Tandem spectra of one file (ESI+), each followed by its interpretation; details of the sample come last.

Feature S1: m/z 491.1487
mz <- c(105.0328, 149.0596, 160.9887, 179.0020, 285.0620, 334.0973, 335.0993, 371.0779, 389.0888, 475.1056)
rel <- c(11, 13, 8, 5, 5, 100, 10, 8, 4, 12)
Formula candidates: C23H27N2O8S+ (score 0.09, explains 87%). RT 326 s.

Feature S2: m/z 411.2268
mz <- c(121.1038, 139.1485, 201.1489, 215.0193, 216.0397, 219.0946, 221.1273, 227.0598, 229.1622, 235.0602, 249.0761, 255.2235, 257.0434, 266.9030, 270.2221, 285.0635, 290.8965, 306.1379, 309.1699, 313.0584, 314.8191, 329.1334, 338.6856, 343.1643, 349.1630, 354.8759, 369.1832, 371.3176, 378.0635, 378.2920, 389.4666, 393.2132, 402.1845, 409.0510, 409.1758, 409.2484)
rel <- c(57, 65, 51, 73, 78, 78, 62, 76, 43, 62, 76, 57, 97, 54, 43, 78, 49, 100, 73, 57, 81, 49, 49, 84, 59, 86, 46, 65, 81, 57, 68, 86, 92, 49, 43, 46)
Mass differences fit C3H6 to 369.1832, C5H8 to 343.1643. Fragments with one fitting formula: 139.1485 C10H19+. RT 331 s.

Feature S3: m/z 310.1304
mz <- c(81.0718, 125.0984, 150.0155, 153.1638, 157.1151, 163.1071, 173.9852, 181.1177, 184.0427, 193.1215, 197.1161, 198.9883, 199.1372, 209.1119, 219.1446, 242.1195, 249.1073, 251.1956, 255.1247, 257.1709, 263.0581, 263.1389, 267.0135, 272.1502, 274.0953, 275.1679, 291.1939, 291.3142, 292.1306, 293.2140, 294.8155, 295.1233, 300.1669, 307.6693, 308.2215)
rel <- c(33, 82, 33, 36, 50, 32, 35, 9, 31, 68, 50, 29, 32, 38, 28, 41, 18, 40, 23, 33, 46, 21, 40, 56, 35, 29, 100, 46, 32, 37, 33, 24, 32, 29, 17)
Fragments with one fitting formula: 153.1638 C11H21+, 81.0718 C6H9+. RT 347 s.

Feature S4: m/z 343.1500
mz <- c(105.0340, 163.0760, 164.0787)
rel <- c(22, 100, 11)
[M+H]+ of C20H22O5; best candidate, uncertain: Di(propylene glycol) dibenzoate, CC(COCC(C)OC(=O)c1ccccc1)OC(=O)c1ccccc1. Class: Benzene and substituted derivatives. (p = 0.61). RT 366 s.
Annotated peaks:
105.0340 = C7H5O+
163.0760 = C10H11O2+
Chance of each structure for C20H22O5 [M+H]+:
Di(propylene glycol) dibenzoate, CC(COCC(C)OC(=O)c1ccccc1)OC(=O)c1ccccc1: 61%
2-(2-benzoyloxypropoxy)propyl benzoate, CC(COC(=O)c1ccccc1)OCC(C)OC(=O)c1ccccc1: 11%
3-(3-benzoyloxypropoxy)propyl benzoate, O=C(OCCCOCCCOC(=O)c1ccccc1)c1ccccc1: 10%
2-(1-benzoyloxypropan-2-yloxy)propyl benzoate, CC(COC(=O)c1ccccc1)OC(C)COC(=O)c1ccccc1: 9%
not listed: 9%

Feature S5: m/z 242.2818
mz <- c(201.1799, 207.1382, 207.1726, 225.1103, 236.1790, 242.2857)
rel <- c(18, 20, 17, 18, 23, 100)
Tentative composition C16H36N+. This scan alone may not settle the call. RT 376 s.

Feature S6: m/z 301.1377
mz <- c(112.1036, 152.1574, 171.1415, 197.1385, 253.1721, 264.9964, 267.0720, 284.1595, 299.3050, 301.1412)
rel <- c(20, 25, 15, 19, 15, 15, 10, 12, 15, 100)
Tentative composition C16H22NaO4+. This scan alone may not settle the call. RT 377 s.

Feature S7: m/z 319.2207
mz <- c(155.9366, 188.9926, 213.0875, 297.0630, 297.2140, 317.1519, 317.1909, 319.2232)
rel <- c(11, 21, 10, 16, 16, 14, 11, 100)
Tentative composition C18H32NaO3+. This ion alone may not settle the call. RT 383 s.

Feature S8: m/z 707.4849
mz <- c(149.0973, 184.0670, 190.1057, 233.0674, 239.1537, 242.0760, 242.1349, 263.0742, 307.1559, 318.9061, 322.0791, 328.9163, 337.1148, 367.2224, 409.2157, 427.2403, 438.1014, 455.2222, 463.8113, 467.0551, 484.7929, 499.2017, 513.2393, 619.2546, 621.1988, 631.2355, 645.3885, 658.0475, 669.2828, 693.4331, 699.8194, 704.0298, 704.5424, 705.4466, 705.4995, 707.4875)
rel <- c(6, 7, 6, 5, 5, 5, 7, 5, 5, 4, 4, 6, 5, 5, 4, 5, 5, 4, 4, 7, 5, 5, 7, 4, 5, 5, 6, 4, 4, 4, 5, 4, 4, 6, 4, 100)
Tentative composition C35H72NaO12+. This ion alone may not settle the call. RT 399 s.

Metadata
MS platform: maXis
Method: reverse phase C18, positive ESI, Maxis Impact II
Run type: blank
Dataset: Lululemon clothes study
Repository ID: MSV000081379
